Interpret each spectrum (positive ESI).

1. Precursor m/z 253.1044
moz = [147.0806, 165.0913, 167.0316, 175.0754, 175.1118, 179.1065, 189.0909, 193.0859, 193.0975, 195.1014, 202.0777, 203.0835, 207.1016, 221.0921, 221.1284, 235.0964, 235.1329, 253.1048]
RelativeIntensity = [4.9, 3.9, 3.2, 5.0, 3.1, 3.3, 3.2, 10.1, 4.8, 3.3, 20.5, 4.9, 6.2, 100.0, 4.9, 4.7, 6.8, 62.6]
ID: The ion is C11H18NaO5+. This ion alone may not settle the call. Observed at 5.0 min.

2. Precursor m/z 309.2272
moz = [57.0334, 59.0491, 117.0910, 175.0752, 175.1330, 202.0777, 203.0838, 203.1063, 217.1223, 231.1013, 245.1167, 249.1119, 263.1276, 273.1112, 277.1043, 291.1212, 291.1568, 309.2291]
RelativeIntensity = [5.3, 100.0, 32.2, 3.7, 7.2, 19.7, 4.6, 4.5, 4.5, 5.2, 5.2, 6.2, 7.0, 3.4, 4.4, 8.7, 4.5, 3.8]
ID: Tentatively PPG (5), CC(O)COC(C)COC(C)COC(C)COC(C)CO or a related isomer (C15H32O6, [M+H]+). This spectrum alone may not be enough to confirm it. Observed at 5.0 min.
Candidates for C15H32O6 [M+H]+, with the chance of each: 0.31 PPG (5), CC(O)COC(C)COC(C)COC(C)COC(C)CO | 0.69 other
Assigned peaks: 57.0334 C3H5O+ | 59.0491 C3H7O+ | 117.0910 C6H13O2+ | 175.1330 C9H19O3+ | 309.2291 C15H33O6+ precursor

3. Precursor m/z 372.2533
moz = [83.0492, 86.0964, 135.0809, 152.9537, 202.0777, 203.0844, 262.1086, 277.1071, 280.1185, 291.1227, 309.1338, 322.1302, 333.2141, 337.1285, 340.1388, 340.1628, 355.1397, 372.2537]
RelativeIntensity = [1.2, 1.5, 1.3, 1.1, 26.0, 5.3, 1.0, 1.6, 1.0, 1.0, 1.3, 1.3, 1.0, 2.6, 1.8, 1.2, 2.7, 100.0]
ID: Ion formula probably C23H34NO3+. Observed at 4.7 min.
Assigned peaks: 83.0492 C5H7O+ | 86.0964 C5H12N+ | 135.0809 C9H11O+ | 372.2537 C23H34NO3+ precursor

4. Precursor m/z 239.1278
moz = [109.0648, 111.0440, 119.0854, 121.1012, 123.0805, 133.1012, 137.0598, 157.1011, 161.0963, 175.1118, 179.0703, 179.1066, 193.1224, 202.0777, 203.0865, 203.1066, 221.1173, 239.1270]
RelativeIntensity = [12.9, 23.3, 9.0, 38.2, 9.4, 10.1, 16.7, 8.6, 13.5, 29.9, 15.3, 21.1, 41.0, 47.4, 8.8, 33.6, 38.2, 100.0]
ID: The ion is C13H19O4+. Observed at 5.1 min.
Assigned peaks: 109.0648 C7H9O+ | 111.0440 C6H7O2+ | 119.0854 C9H11+ | 121.1012 C9H13+ | 123.0805 C8H11O+ | 133.1012 C10H13+ | 137.0598 C8H9O2+ | 157.1011 C12H13+ loss of CH6O4 | 161.0963 C11H13O+ loss of C2H6O3 | 175.1118 C12H15O+ loss of CH2O2 + H2O | 179.0703 C10H11O3+ loss of C3H8O | 179.1066 C11H15O2+ loss of C2H4O2 | 193.1224 C12H17O2+ loss of CH2O2 | 203.1066 C13H15O2+ loss of 2 H2O | 221.1173 C13H17O3+ loss of H2O | 239.1270 C13H19O4+ precursor

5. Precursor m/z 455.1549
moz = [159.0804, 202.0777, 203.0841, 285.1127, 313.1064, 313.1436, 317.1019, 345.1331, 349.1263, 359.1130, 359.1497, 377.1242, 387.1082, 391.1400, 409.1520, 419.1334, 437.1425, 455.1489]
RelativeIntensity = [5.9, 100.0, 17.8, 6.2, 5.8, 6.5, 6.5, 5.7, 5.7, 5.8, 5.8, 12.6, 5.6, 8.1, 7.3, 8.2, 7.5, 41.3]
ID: Ion formula probably C21H27O11+. A better scan would help confirm this. Observed at 5.1 min.
Assigned peaks: 159.0804 C11H11O+ | 285.1127 C17H17O4+ | 313.1064 C18H17O5+ | 313.1436 C19H21O4+ | 317.1019 C17H17O6+ | 345.1331 C19H21O6+ | 359.1130 C19H19O7+ loss of C2H8O4 | 359.1497 C20H23O6+ loss of CH4O5 | 377.1242 C19H21O8+ loss of C2H6O3 | 387.1082 C20H19O8+ loss of CH8O3 | 419.1334 C21H23O9+ loss of 2 H2O

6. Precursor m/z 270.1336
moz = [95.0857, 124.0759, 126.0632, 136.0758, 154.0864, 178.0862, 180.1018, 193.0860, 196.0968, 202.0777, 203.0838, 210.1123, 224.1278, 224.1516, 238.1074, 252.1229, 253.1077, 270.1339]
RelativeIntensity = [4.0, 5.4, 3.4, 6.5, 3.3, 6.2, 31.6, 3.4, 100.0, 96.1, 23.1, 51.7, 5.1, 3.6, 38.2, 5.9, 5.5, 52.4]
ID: C13H20NO5+; most likely C13H19NO5 as [M+H]+. No structure assigned. Observed at 4.9 min.
Assigned peaks: 124.0759 C7H10NO+ | 136.0758 C8H10NO+ | 178.0862 C10H12NO2+ loss of C3H8O3 | 180.1018 C10H14NO2+ loss of C3H6O3 | 196.0968 C10H14NO3+ loss of C3H6O2 | 210.1123 C11H16NO3+ loss of C2H4O2 | 224.1278 C12H18NO3+ loss of CH2O2 | 238.1074 C12H16NO4+ loss of CH4O | 252.1229 C13H18NO4+ loss of H2O | 253.1077 C13H17O5+ loss of NH3 | 270.1339 C13H20NO5+ precursor

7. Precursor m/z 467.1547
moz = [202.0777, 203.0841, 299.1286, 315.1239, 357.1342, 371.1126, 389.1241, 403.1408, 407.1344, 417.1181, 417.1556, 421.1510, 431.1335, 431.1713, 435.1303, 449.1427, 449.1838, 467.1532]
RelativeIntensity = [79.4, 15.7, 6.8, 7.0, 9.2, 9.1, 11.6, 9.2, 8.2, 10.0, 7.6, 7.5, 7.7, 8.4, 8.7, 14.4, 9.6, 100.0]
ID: Ion formula probably C22H27O11+. Observed at 5.0 min.
Assigned peaks: 299.1286 C18H19O4+ | 357.1342 C20H21O6+ | 371.1126 C20H19O7+ loss of C2H8O4 | 389.1241 C20H21O8+ loss of C2H6O3 | 407.1344 C20H23O9+ loss of C2H4O2 | 417.1181 C21H21O9+ loss of CH6O2 | 431.1335 C22H23O9+ loss of 2 H2O | 467.1532 C22H27O11+ precursor

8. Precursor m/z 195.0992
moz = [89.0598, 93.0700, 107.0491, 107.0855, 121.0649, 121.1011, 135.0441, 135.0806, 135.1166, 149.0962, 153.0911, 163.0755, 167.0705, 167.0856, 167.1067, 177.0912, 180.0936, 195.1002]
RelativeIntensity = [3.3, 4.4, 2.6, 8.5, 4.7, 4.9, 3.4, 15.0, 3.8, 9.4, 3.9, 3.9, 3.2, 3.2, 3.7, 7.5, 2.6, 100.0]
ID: C9H16NaO3+; most likely C9H16O3 as [M+Na]+. No structure assigned. A better scan would help confirm this. Observed at 4.9 min.
Assigned peaks: 89.0598 C4H9O2+ | 93.0700 C7H9+ | 107.0491 C7H7O+ loss of C2H9NaO2 | 107.0855 C8H11+ loss of CH5NaO3 | 121.0649 C8H9O+ loss of CH7NaO2 | 121.1011 C9H13+ loss of H3NaO3 | 135.0806 C9H11O+ loss of H5NaO2 | 153.0911 C9H13O2+ loss of H3NaO | 195.1002 C9H16NaO3+ precursor

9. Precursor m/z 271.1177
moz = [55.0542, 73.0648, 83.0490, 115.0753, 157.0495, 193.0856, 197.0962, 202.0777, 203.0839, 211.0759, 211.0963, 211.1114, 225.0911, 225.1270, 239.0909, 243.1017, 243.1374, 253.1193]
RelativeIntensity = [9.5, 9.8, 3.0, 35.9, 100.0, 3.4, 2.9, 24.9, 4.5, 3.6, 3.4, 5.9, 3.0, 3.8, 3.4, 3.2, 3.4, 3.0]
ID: C13H19O6+; most likely C13H18O6 as [M+H]+. No structure assigned. Observed at 5.1 min.
Assigned peaks: 55.0542 C4H7+ | 73.0648 C4H9O+ | 115.0753 C6H11O2+ | 157.0495 C7H9O4+

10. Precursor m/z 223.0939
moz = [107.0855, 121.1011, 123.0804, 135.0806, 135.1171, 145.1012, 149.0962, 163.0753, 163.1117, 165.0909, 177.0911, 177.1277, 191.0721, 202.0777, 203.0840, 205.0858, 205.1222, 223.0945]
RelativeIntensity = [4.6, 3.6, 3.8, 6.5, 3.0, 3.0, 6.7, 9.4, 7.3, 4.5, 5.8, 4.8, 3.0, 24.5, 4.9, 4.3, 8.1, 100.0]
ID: C10H16NaO4+; most likely C10H16O4 as [M+Na]+. No structure assigned. Observed at 5.1 min.

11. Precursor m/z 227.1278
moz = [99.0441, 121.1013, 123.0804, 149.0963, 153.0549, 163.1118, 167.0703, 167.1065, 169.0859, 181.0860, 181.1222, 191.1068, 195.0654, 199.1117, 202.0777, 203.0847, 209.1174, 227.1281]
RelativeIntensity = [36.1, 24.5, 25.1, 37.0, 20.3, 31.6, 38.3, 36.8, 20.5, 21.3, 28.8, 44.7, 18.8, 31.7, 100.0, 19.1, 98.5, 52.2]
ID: C12H19O4+; most likely C12H18O4 as [M+H]+. No structure assigned. Observed at 5.0 min.
Assigned peaks: 99.0441 C5H7O2+ | 121.1013 C9H13+ | 123.0804 C8H11O+ | 149.0963 C10H13O+ loss of C2H6O3 | 153.0549 C8H9O3+ loss of C4H10O | 163.1118 C11H15O+ loss of CH2O2 + H2O | 167.0703 C9H11O3+ loss of C3H8O | 167.1065 C10H15O2+ loss of C2H4O2 | 169.0859 C9H13O3+ loss of C3H6O | 181.0860 C10H13O3+ loss of C2H6O | 181.1222 C11H17O2+ loss of CH2O2 | 191.1068 C12H15O2+ loss of 2 H2O | 209.1174 C12H17O3+ loss of H2O | 227.1281 C12H19O4+ precursor

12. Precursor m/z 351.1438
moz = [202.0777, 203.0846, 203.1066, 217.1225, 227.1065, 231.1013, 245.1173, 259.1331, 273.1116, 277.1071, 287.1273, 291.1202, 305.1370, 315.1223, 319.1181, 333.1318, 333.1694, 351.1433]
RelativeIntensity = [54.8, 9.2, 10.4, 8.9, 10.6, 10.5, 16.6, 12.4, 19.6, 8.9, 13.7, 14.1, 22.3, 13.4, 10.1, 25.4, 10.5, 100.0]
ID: C18H23O7+; most likely C18H22O7 as [M+H]+. No structure assigned. Observed at 5.1 min.
Assigned peaks: 203.1066 C13H15O2+ | 217.1225 C14H17O2+ | 227.1065 C15H15O2+ | 231.1013 C14H15O3+ | 245.1173 C15H17O3+ | 259.1331 C16H19O3+ loss of C2H4O4 | 273.1116 C16H17O4+ loss of C2H6O3 | 277.1071 C15H17O5+ loss of C3H6O2 | 287.1273 C17H19O4+ loss of CH2O2 + H2O | 315.1223 C18H19O5+ loss of 2 H2O | 319.1181 C17H19O6+ loss of CH4O | 351.1433 C18H23O7+ precursor

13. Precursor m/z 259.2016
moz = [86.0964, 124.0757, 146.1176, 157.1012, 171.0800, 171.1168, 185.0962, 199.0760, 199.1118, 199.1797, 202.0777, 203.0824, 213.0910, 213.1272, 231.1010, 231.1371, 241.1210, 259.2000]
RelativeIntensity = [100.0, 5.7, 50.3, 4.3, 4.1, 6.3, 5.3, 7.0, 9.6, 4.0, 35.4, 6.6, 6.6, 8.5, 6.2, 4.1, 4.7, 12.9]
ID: Tentatively Leu-leu-ome, COC(=O)C(CC(C)C)NC(=O)C(N)CC(C)C or a related isomer (C13H26N2O3, [M+H]+). Class: Carboxylic acids and derivatives. Observed at 4.7 min.
Assigned peaks: 86.0964 C5H12N+ | 124.0757 C7H10NO+ | 146.1176 C7H16NO2+ | 259.2000 C13H27N2O3+ precursor

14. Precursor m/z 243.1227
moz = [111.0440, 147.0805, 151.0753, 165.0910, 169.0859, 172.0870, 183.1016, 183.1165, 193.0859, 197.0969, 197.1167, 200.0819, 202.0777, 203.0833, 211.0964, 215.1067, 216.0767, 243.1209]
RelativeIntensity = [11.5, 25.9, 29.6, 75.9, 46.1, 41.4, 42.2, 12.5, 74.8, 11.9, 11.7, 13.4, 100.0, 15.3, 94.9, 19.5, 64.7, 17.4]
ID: C12H19O5+; most likely C12H18O5 as [M+H]+. No structure assigned. Observed at 4.8 min.
Assigned peaks: 111.0440 C6H7O2+ | 147.0805 C10H11O+ loss of C2H8O4 | 151.0753 C9H11O2+ loss of C3H8O3 | 165.0910 C10H13O2+ loss of C2H6O3 | 169.0859 C9H13O3+ loss of C3H6O2 | 183.1016 C10H15O3+ loss of C2H4O2 | 193.0859 C11H13O3+ loss of CH6O2 | 197.1167 C11H17O3+ loss of CH2O2 | 211.0964 C11H15O4+ loss of CH4O | 243.1209 C12H19O5+ precursor

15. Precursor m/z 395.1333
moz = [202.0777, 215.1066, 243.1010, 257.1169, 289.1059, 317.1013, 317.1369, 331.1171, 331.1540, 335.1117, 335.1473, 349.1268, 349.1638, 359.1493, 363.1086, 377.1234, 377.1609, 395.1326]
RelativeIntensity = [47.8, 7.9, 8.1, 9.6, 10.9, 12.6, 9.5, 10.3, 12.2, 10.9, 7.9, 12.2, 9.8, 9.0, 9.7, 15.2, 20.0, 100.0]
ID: C19H23O9+; most likely C19H22O9 as [M+H]+. No structure assigned. Observed at 4.9 min.
Assigned peaks: 215.1066 C14H15O2+ | 243.1010 C15H15O3+ | 257.1169 C16H17O3+ | 317.1013 C17H17O6+ loss of C2H6O3 | 331.1171 C18H19O6+ loss of CH2O2 + H2O | 335.1117 C17H19O7+ loss of C2H4O2 | 377.1234 C19H21O8+ loss of H2O | 395.1326 C19H23O9+ precursor

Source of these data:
Listed for the study as a whole: Synechococcus, environmental samples
Instrument: Orbitrap Exploris 480
Material: marine DOM extract only
Method: Pos mode, MS2, Orbitrap Exploris 480, C18
Title: DOM Interlab Ring Trial LCMS - Lab 26
Tags: LCMS, DOM, Algal, Interlab
Repository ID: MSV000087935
